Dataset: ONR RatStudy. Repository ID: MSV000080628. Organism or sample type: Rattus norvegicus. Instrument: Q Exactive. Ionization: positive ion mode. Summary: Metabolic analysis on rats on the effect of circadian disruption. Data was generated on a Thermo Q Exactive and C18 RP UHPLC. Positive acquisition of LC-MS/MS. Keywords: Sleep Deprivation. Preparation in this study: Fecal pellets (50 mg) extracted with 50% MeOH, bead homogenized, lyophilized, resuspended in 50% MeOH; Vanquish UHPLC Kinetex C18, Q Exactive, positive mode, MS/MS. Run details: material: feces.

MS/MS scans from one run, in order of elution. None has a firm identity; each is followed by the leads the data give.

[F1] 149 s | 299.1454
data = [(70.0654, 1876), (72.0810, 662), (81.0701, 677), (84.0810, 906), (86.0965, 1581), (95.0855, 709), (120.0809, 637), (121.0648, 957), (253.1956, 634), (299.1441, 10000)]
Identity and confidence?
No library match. Formula: undetermined. Fragments with one fitting formula: 95.0855 C7H11+, 86.0965 C5H12N+, 84.0810 C5H10N+, 81.0701 C6H9+, 72.0810 C4H10N+, 70.0654 C4H8N+. Possible markers: 86.0965 (leucine or isoleucine immonium), 84.0810 (lysine or pipecolate immonium), 70.0654 (proline immonium).

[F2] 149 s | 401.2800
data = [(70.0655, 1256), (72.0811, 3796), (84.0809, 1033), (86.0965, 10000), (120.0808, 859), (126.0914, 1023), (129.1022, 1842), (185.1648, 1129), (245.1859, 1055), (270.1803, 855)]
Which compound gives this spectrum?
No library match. Formula candidates: C24H37N2O3+ 0.61. Top candidate: [M+H]+ of C24H36N2O3. Assuming C24H37N2O3+: fragment formulas: 245.1859 C12H25N2O3+, 185.1648 C10H21N2O+, 129.1022 C6H13N2O+, 126.0914 C7H12NO+, 120.0808 C8H10N+, 86.0965 C5H12N+, 84.0809 C5H10N+, 72.0811 C4H10N+, 70.0655 C4H8N+.

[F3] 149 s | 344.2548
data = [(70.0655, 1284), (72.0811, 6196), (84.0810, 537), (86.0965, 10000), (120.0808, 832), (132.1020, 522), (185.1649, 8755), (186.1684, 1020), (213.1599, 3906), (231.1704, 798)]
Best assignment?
[M+H]+ of C17H33N3O4; a weak lead is Val-Leu-Ile, CCC(C)C(NC(=O)C(CC(C)C)NC(=O)C(N)C(C)C)C(=O)O or something close to it.
Ranked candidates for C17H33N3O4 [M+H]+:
Val-Ile-Ile, CCC(C)C(NC(=O)C(NC(=O)C(N)C(C)C)C(C)CC)C(=O)O 6%
Val-Ile-Leu, CCC(C)C(NC(=O)C(N)C(C)C)C(=O)NC(CC(C)C)C(=O)O 4%
Val-Leu-Ile, CCC(C)C(NC(=O)C(CC(C)C)NC(=O)C(N)C(C)C)C(=O)O 3%
not listed 87%
Annotated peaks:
231.1704 = C11H23N2O3+ (loss of C6H11NO)
213.1599 = C11H21N2O2+ (loss of C6H13NO2)
185.1649 = C10H21N2O+ (loss of C7H13NO3)
132.1020 = C6H14NO2+
120.0808 = C8H10N+
86.0965 = C5H12N+
84.0810 = C5H10N+
72.0811 = C4H10N+
70.0655 = C4H8N+

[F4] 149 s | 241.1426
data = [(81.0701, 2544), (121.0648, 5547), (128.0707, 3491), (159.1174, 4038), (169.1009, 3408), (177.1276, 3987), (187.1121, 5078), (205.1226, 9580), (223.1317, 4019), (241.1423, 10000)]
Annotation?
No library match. Formula: undetermined. Losses from the precursor: H2O to 223.1317, 2 H2O to 205.1226, 3 H2O to 187.1121, CH2O2 + H2O to 177.1276. Fragments with one fitting formula: 81.0701 C6H9+.

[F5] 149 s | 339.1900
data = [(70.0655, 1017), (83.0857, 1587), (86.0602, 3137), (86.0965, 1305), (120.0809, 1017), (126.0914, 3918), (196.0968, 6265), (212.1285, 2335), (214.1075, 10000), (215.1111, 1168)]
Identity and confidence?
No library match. Formula candidates: C17H27N2O5+ 0.65. Assuming C17H27N2O5+: main product ions: 214.1075 C10H16NO4+, 212.1285 C11H18NO3+, 196.0968 C10H14NO3+, 126.0914 C7H12NO+, 120.0809 C8H10N+, 86.0965 C5H12N+, 86.0602 C4H8NO+, 83.0857 C6H11+, 70.0655 C4H8N+.

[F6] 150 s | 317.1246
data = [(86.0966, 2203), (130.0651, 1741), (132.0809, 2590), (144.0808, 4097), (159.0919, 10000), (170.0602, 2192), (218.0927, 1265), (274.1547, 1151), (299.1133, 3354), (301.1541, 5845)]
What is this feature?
Best ion formula, uncertain: C15H17N4O4+.
Annotated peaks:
299.1133 = C15H15N4O3+ (loss of H2O)
218.0927 = C11H12N3O2+ (loss of C4H5NO2)
170.0602 = C11H8NO+ (loss of C4H9N3O3)
159.0919 = C10H11N2+ (loss of C5H6N2O4)
144.0808 = C10H10N+ (loss of C5H7N3O4)
132.0809 = C9H10N+ (loss of C6H7N3O4)
130.0651 = C9H8N+ (loss of C6H9N3O4)
86.0966 = C5H12N+

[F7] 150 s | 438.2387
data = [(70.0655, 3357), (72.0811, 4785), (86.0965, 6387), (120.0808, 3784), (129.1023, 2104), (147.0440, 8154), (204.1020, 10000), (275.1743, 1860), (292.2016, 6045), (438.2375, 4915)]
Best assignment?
[M+H]+ of C25H31N3O4; best candidate, uncertain: Dicoumaroyl Spermidine, O=C(C=Cc1ccc(O)cc1)NCCCCNCCCNC(=O)C=Cc1ccc(O)cc1.
Ranked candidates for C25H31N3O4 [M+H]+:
Dicoumaroyl Spermidine, O=C(C=Cc1ccc(O)cc1)NCCCCNCCCNC(=O)C=Cc1ccc(O)cc1 66%
O=C1CC(c2ccc(O)cc2)NCCCN(C(=O)C=Cc2ccc(O)cc2)CCCCN1 5%
NCCCNCCCCN(C(=O)C=Cc1ccc(O)cc1)C(=O)C=Cc1ccc(O)cc1 3%
not listed 26%
Annotated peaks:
438.2375 = C25H32N3O4+ (precursor)
292.2016 = C16H26N3O2+ (loss of C9H6O2)
275.1743 = C16H23N2O2+ (loss of C9H9NO2)
204.1020 = C12H14NO2+
147.0440 = C9H7O2+
129.1023 = C6H13N2O+
120.0808 = C8H10N+
86.0965 = C5H12N+
72.0811 = C4H10N+
70.0655 = C4H8N+

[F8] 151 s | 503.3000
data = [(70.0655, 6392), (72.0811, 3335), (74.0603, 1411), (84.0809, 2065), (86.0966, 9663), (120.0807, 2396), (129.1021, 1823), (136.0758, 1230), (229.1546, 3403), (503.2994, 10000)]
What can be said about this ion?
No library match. Formula: undetermined. Fragments with one fitting formula: 120.0807 C8H10N+, 86.0966 C5H12N+, 84.0809 C5H10N+, 74.0603 C3H8NO+, 72.0811 C4H10N+, 70.0655 C4H8N+. Possible markers: 120.0807 (phenylalanine immonium), 86.0966 (leucine or isoleucine immonium), 84.0809 (lysine or pipecolate immonium).

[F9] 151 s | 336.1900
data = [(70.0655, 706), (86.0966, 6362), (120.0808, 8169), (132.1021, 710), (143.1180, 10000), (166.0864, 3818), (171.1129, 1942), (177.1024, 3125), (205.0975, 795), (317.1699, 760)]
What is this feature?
[M+H]+ of C17H25N3O4; a weak lead is Gly-Leu-Phe, CC(C)CC(NC(=O)CN)C(=O)NC(Cc1ccccc1)C(=O)O or something close to it.
Ranked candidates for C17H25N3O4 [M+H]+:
Gly-Leu-Phe, CC(C)CC(NC(=O)CN)C(=O)NC(Cc1ccccc1)C(=O)O 29%
Gly-Phe-Leu, CC(C)CC(NC(=O)C(Cc1ccccc1)NC(=O)CN)C(=O)O 5%
Gly-Phe-Ile, CCC(C)C(NC(=O)C(Cc1ccccc1)NC(=O)CN)C(=O)O 5%
Gly-Ile-Phe, CCC(C)C(NC(=O)CN)C(=O)NC(Cc1ccccc1)C(=O)O 5%
not listed 56%
Annotated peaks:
205.0975 = C11H13N2O2+ (loss of C6H13NO2)
177.1024 = C10H13N2O+ (loss of C7H13NO3)
171.1129 = C8H15N2O2+ (loss of C9H11NO2)
166.0864 = C9H12NO2+ (loss of C8H14N2O2)
143.1180 = C7H15N2O+ (loss of C10H11NO3)
132.1021 = C6H14NO2+
120.0808 = C8H10N+
86.0966 = C5H12N+
70.0655 = C4H8N+

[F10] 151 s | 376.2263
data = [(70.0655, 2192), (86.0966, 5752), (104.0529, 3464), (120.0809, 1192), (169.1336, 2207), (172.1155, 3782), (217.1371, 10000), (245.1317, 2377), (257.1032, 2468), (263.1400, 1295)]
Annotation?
Best ion formula, uncertain: C17H34N3O4S+. A better scan would help confirm this.
Annotated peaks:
245.1317 = C11H21N2O2S+ (loss of C6H13NO2)
217.1371 = C10H21N2OS+ (loss of C7H13NO3)
172.1155 = C9H18NS+
169.1336 = C9H17N2O+
120.0809 = C8H10N+
104.0529 = C4H10NS+
86.0966 = C5H12N+
70.0655 = C4H8N+

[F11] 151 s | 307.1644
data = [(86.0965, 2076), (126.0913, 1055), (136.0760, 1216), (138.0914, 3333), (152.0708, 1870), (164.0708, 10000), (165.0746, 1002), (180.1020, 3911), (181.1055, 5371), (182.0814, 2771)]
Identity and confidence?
Ion formula C16H23N2O4+; adduct and structure open. A better scan would help confirm this.
Annotated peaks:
182.0814 = C9H12NO3+ (loss of C7H11NO)
180.1020 = C10H14NO2+ (loss of C6H9NO2)
164.0708 = C9H10NO2+ (loss of C7H13NO2)
152.0708 = C8H10NO2+ (loss of C8H13NO2)
138.0914 = C8H12NO+ (loss of C8H11NO3)
136.0760 = C8H10NO+ (loss of C8H13NO3)
126.0913 = C7H12NO+ (loss of C9H11NO3)
86.0965 = C5H12N+

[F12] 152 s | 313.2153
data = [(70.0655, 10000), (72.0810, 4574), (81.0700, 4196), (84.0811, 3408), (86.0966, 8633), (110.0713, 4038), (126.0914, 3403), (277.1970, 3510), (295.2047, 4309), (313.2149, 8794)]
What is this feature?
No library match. Formula: undetermined. Losses from the precursor: H2O to 295.2047. Fragments with one fitting formula: 86.0966 C5H12N+, 84.0811 C5H10N+, 81.0700 C6H9+, 72.0810 C4H10N+, 70.0655 C4H8N+. Possible markers: 86.0966 (leucine or isoleucine immonium), 84.0811 (lysine or pipecolate immonium), 70.0655 (proline immonium).

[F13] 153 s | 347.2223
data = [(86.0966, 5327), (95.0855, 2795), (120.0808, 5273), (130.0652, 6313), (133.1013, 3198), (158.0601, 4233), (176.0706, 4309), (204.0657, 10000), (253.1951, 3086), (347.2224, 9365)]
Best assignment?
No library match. Formula: undetermined. Fragments with one fitting formula: 130.0652 C9H8N+, 120.0808 C8H10N+, 95.0855 C7H11+, 86.0966 C5H12N+. Possible markers: 130.0652 (indole methylene), 120.0808 (phenylalanine immonium), 86.0966 (leucine or isoleucine immonium).

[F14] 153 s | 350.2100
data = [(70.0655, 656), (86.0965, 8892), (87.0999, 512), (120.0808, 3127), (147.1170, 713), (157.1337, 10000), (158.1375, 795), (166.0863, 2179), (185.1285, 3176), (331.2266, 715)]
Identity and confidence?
Likely formula C18H27N3O4 ([M+H]+, ion C18H28N3O4+).
Ranked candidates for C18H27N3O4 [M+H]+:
Ala-Ile-Phe, CCC(C)C(NC(=O)C(C)N)C(=O)NC(Cc1ccccc1)C(=O)O 8%
Leu-Ala-Phe, CC(C)CC(N)C(=O)NC(C)C(=O)NC(Cc1ccccc1)C(=O)O 5%
not listed 87%
Annotated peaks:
185.1285 = C9H17N2O2+ (loss of C9H11NO2)
166.0863 = C9H12NO2+ (loss of C9H16N2O2)
157.1337 = C8H17N2O+ (loss of C10H11NO3)
147.1170 = C11H15+
120.0808 = C8H10N+
86.0965 = C5H12N+
70.0655 = C4H8N+

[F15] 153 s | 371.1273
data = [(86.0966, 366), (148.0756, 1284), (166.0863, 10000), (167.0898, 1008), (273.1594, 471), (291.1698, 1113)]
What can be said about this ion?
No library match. Formula candidates: C16H23N2O6S+ 0.45. Losses from the precursor: SO3 to 291.1698.

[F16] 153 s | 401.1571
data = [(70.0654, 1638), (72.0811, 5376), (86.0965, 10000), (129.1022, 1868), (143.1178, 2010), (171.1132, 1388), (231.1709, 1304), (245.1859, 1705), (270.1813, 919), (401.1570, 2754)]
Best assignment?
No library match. Formula: undetermined. Fragments with one fitting formula: 86.0965 C5H12N+, 72.0811 C4H10N+, 70.0654 C4H8N+. Possible markers: 86.0965 (leucine or isoleucine immonium), 70.0654 (proline immonium).

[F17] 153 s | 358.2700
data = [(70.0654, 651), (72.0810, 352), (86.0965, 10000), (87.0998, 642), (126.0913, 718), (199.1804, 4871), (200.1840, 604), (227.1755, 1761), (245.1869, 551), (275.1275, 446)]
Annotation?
Likely formula C18H35N3O4 ([M+H]+, ion C18H36N3O4+).
Ranked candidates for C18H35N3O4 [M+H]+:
Leu-leu-leu, CC(C)CC(N)C(=O)NC(CC(C)C)C(=O)NC(CC(C)C)C(=O)O 15%
Ile-Ile-Ile, CCC(C)C(N)C(=O)NC(C(=O)NC(C(=O)O)C(C)CC)C(C)CC 4%
not listed 81%
Annotated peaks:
245.1869 = C12H25N2O3+ (loss of C6H11NO)
227.1755 = C12H23N2O2+ (loss of C6H13NO2)
199.1804 = C11H23N2O+ (loss of C7H13NO3)
126.0913 = C7H12NO+
86.0965 = C5H12N+
70.0654 = C4H8N+

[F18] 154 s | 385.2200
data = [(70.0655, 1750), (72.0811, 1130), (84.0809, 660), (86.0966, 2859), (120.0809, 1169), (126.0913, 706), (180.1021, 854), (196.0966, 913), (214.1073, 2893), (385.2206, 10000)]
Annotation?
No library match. Formula: undetermined. Fragments with one fitting formula: 120.0809 C8H10N+, 86.0966 C5H12N+, 84.0809 C5H10N+, 72.0811 C4H10N+, 70.0655 C4H8N+. Possible markers: 120.0809 (phenylalanine immonium), 86.0966 (leucine or isoleucine immonium), 84.0809 (lysine or pipecolate immonium).

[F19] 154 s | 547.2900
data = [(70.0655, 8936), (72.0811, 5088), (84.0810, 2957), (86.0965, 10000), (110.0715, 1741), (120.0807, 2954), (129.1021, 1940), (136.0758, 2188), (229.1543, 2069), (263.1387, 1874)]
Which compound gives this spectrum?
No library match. Formula: undetermined. Fragments with one fitting formula: 120.0807 C8H10N+, 86.0965 C5H12N+, 84.0810 C5H10N+, 72.0811 C4H10N+, 70.0655 C4H8N+. Possible markers: 120.0807 (phenylalanine immonium), 86.0965 (leucine or isoleucine immonium), 84.0810 (lysine or pipecolate immonium).

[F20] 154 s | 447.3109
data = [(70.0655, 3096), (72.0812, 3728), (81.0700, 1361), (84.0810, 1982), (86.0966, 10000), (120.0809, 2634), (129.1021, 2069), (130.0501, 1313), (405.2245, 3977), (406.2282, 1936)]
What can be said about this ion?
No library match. Formula: undetermined. Fragments with one fitting formula: 130.0501 C5H8NO3+, 120.0809 C8H10N+, 86.0966 C5H12N+, 84.0810 C5H10N+, 81.0700 C6H9+, 72.0812 C4H10N+, 70.0655 C4H8N+. Possible markers: 120.0809 (phenylalanine immonium), 86.0966 (leucine or isoleucine immonium), 84.0810 (lysine or pipecolate immonium).

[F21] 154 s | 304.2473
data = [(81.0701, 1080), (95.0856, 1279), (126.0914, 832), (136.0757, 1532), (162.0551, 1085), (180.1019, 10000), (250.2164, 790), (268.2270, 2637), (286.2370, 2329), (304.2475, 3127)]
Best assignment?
Best ion formula, uncertain: C16H34NO4+.

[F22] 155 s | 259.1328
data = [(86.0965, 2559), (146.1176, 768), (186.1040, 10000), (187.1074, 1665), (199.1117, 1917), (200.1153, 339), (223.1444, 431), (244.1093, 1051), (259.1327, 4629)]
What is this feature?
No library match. Formula: undetermined. Losses from the precursor: C2H4O2 to 199.1117. Fragments with one fitting formula: 86.0965 C5H12N+. Possible markers: 86.0965 (leucine or isoleucine immonium).

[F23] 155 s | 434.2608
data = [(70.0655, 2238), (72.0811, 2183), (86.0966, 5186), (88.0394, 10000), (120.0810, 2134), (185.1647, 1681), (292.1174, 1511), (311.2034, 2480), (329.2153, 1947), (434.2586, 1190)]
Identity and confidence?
Best ion formula, uncertain: C21H37N3NaO5+. This ion alone may not settle the call.
Annotated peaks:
434.2586 = C21H37N3NaO5+ (precursor)
292.1174 = C13H19NNaO5+ (loss of C8H18N2)
185.1647 = C10H21N2O+
120.0810 = C8H10N+
88.0394 = C3H6NO2+
86.0966 = C5H12N+
72.0811 = C4H10N+
70.0655 = C4H8N+

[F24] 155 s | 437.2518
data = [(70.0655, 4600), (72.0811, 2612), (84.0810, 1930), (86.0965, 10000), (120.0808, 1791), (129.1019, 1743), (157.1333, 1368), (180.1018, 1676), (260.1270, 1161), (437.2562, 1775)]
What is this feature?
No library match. Formula: undetermined. Fragments with one fitting formula: 120.0808 C8H10N+, 86.0965 C5H12N+, 84.0810 C5H10N+, 72.0811 C4H10N+, 70.0655 C4H8N+. Possible markers: 120.0808 (phenylalanine immonium), 86.0965 (leucine or isoleucine immonium), 84.0810 (lysine or pipecolate immonium).

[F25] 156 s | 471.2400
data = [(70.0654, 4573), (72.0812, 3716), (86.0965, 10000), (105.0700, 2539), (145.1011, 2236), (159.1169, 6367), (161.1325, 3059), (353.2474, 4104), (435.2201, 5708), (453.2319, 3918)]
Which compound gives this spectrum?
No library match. Formula candidates: C28H31N4O3+ 0.17; C25H32FN4O4+ 0.11. Losses from the precursor: H2O to 453.2319, 2 H2O to 435.2201. Fragments with one fitting formula: 161.1325 C12H17+, 159.1169 C12H15+, 145.1011 C11H13+, 105.0700 C8H9+, 86.0965 C5H12N+, 72.0812 C4H10N+, 70.0654 C4H8N+. Possible markers: 86.0965 (leucine or isoleucine immonium), 70.0654 (proline immonium).

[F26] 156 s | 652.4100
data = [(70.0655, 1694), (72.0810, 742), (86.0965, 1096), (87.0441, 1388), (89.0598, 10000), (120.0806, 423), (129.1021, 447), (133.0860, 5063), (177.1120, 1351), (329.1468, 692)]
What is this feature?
Likely HO-PEG14-OH, OCCOCCOCCOCCOCCOCCOCCOCCOCCOCCOCCOCCOCCOCCO (C28H58O15, [M+NH4]+).
Ranked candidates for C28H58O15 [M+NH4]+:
HO-PEG14-OH, OCCOCCOCCOCCOCCOCCOCCOCCOCCOCCOCCOCCOCCOCCO 82%
not listed 18%
Annotated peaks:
177.1120 = C8H17O4+
89.0598 = C4H9O2+
87.0441 = C4H7O2+

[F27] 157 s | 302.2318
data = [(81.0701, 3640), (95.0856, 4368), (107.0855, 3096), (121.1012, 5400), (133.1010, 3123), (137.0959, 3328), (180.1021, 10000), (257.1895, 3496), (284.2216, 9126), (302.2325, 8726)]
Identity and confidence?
Best ion formula, uncertain: C16H32NO4+.
Annotated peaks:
302.2325 = C16H32NO4+ (precursor)
284.2216 = C16H30NO3+ (loss of H2O)
137.0959 = C9H13O+ (loss of C7H19NO3)
107.0855 = C8H11+ (loss of C8H21NO4)
95.0856 = C7H11+
81.0701 = C6H9+

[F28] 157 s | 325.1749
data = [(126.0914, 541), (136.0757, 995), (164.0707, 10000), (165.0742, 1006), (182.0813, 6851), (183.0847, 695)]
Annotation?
Best ion formula, uncertain: C16H25N2O5+. The call may need more than this one scan.
Annotated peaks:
182.0813 = C9H12NO3+ (loss of C7H13NO2)
164.0707 = C9H10NO2+ (loss of C7H15NO3)
136.0757 = C8H10NO+ (loss of C8H15NO4)
126.0914 = C7H12NO+ (loss of C9H13NO4)

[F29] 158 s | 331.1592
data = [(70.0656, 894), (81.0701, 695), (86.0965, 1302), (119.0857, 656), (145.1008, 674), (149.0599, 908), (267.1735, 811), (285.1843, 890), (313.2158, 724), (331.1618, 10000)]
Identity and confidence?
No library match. Formula: undetermined. Fragments with one fitting formula: 119.0857 C9H11+, 86.0965 C5H12N+, 81.0701 C6H9+, 70.0656 C4H8N+. Possible markers: 86.0965 (leucine or isoleucine immonium), 70.0656 (proline immonium).

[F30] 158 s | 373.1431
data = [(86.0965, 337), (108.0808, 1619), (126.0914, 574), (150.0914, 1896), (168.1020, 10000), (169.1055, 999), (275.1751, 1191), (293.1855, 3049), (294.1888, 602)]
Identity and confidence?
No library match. Formula candidates: C16H25N2O6S+ 0.36. Losses from the precursor: SO3 to 293.1855. Fragments with one fitting formula: 108.0808 C7H10N+.

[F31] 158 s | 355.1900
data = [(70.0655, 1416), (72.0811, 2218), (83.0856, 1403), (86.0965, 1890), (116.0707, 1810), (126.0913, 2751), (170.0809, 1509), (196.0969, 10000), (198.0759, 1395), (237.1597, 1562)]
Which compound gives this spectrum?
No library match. Formula: undetermined. Fragments with one fitting formula: 116.0707 C5H10NO2+, 86.0965 C5H12N+, 83.0856 C6H11+, 72.0811 C4H10N+, 70.0655 C4H8N+. Possible markers: 86.0965 (leucine or isoleucine immonium).

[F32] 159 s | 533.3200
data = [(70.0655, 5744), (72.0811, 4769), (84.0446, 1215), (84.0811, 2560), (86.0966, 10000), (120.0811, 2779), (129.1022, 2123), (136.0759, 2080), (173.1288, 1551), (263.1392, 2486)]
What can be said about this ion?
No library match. Formula: undetermined. Fragments with one fitting formula: 120.0811 C8H10N+, 86.0966 C5H12N+, 84.0811 C5H10N+, 84.0446 C4H6NO+, 72.0811 C4H10N+, 70.0655 C4H8N+. Possible markers: 120.0811 (phenylalanine immonium), 86.0966 (leucine or isoleucine immonium), 84.0811 (lysine or pipecolate immonium).

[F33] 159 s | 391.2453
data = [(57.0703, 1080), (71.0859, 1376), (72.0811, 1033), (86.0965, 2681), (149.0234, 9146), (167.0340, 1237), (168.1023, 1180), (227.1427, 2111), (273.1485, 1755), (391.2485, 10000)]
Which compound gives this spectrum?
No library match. Formula: undetermined. Fragments with one fitting formula: 86.0965 C5H12N+, 72.0811 C4H10N+, 71.0859 C5H11+, 57.0703 C4H9+. Possible markers: 86.0965 (leucine or isoleucine immonium).

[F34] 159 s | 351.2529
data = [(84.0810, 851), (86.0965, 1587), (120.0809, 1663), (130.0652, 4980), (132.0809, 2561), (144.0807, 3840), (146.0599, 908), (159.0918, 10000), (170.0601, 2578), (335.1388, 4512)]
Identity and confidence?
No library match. Formula: undetermined. Fragments with one fitting formula: 159.0918 C10H11N2+, 144.0807 C10H10N+, 132.0809 C9H10N+, 130.0652 C9H8N+, 120.0809 C8H10N+, 86.0965 C5H12N+, 84.0810 C5H10N+. Possible markers: 159.0918 (tryptophan immonium), 130.0652 (indole methylene), 120.0809 (phenylalanine immonium).
